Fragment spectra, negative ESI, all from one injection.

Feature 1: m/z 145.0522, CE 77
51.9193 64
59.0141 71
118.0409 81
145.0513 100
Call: Composition C7H5N4-; not identified further. The spectrum may be mixed. Observed at 130 s.

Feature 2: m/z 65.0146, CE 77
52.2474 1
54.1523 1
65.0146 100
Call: Composition C3HN2-; not identified further. This scan alone may not settle the call. Observed at 134 s.

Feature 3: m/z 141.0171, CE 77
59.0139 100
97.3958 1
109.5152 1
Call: Tentative composition C4H6NaO4-. Another ion of the same compound would help confirm this. Estimated probability 0.74. Observed at 130 s.
Fragment ions: 59.0139 = C2H3O2- (loss of C2H3NaO2)

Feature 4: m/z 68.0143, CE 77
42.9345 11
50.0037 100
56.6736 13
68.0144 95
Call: Ion C3H2NO-, likely [M-H]- of C3H3NO; structure open. This scan alone may not settle the call. Estimated probability 0.83. Observed at 131 s.
Structure candidates for C3H3NO [M-H]-, most likely first: 2-aminocycloprop-2-en-1-one, Nc1cc1=O: 0.06; Propiolamide, C#CC(N)=O: 0.04; 2-hydroxyprop-2-enenitrile, C=C(O)C#N: 0.03; none of these: 0.87
Fragment ions: 50.0037 = C3N- (loss of H2O); 68.0144 = C3H2NO- precursor

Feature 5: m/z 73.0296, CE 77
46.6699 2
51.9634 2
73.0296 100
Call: Composition C3H5O2-; not identified further. This scan alone may not settle the call. Observed at 137 s.

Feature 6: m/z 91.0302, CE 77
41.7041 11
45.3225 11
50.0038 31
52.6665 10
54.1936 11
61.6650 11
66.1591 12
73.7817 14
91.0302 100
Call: Composition C5H3N2-; not identified further. This scan alone may not settle the call. Observed at 130 s.

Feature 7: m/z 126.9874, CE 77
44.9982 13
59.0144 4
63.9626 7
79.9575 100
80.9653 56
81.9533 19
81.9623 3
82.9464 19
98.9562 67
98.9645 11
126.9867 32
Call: Reads as inorganic or metal-containing ion. Estimated probability 0.80. The spectrum may be mixed. Observed at 132 s.

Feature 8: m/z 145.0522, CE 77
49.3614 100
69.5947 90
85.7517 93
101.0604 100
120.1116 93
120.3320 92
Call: Composition C7H5N4-; not identified further. This scan alone may not settle the call. Some main peaks are unassigned, so the spectrum may be mixed. The spectrum may be mixed. Observed at 137 s.

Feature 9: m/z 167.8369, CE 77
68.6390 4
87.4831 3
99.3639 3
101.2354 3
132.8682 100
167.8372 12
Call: Reads as inorganic or metal-containing ion. This scan alone may not settle the call. Estimated probability 0.78. Observed at 136 s.

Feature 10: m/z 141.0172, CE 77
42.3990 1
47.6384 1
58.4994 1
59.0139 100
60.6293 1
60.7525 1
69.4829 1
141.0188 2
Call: Tentative composition C4H6NaO4-. Another ion of the same compound would help confirm this. Estimated probability 0.88. Observed at 134 s.
Fragment ions: 59.0139 = C2H3O2- (loss of C2H3NaO2); 141.0188 = C4H6NaO4- precursor

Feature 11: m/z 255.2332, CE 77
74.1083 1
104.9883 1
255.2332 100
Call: Composition C16H31O2-; not identified further. This scan alone may not settle the call. Observed at 137 s.

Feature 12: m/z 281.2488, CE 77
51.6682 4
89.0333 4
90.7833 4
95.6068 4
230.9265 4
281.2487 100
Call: Composition C18H33O2-; not identified further. This scan alone may not settle the call. Observed at 132 s.

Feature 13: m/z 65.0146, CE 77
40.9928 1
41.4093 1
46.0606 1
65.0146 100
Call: Tentative composition C3HN2-. This scan alone may not settle the call. Observed at 130 s.

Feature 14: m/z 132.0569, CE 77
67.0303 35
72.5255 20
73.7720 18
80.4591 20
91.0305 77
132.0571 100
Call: Ion C7H6N3-, likely [M-H]- of C7H7N3; structure open. Estimated probability 0.92. Observed at 130 s.
Fragment ions: 67.0303 = C3H3N2- (loss of C4H3N); 91.0305 = C5H3N2- (loss of C2H3N); 132.0571 = C7H6N3- precursor

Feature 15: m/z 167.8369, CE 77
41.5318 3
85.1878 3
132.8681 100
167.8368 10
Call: Reads as inorganic or metal-containing ion. This scan alone may not settle the call. Estimated probability 0.78. Observed at 132 s.

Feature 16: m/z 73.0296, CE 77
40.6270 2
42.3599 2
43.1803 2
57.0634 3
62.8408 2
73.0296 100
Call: Composition C3H5O2-; not identified further. This scan alone may not settle the call. Observed at 133 s.

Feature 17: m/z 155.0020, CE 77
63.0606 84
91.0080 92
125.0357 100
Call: Tentative composition C3H7O5S-. This scan alone may not settle the call. Observed at 137 s.

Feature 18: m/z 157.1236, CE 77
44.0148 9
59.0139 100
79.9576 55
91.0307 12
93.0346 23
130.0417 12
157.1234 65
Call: Ion C9H17O2-, likely [M-H]- of C9H18O2; structure open. The spectrum may be mixed. Observed at 136 s.

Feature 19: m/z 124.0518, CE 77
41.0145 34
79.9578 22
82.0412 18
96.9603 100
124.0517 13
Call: Ion C5H6N3O-, likely [M-H]- of C5H7N3O; structure open. The spectrum may be mixed. Observed at 130 s.

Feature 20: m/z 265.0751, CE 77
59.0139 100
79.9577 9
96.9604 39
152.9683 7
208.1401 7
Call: Tentative composition C10H17O6S-. This scan alone may not settle the call. Estimated probability 0.87. Observed at 136 s.
Fragment ions: 59.0139 = C2H3O2-; 96.9604 = HO4S- (loss of C10H16O2)

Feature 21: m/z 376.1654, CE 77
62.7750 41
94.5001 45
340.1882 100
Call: Ion C16H27ClN3O5-, likely [M+Cl]- of C16H27N3O5; structure open. Another ion of the same compound would help confirm this. Estimated probability 0.89. Observed at 137 s.
Fragment ions: 340.1882 = C16H26N3O5- (loss of HCl)

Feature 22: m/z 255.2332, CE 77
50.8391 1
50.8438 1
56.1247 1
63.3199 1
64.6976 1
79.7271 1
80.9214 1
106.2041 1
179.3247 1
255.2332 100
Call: Tentative composition C16H31O2-. This scan alone may not settle the call. Observed at 134 s.

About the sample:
Organism or sample type: Escherichia coli
Mass spectrometer: Thermo Orbitrap Exploris 240
Sample metadata: treatment: untreated growth control; strain: clinical isolate; time: 0 h; material: bacterial cell pellet
Dataset: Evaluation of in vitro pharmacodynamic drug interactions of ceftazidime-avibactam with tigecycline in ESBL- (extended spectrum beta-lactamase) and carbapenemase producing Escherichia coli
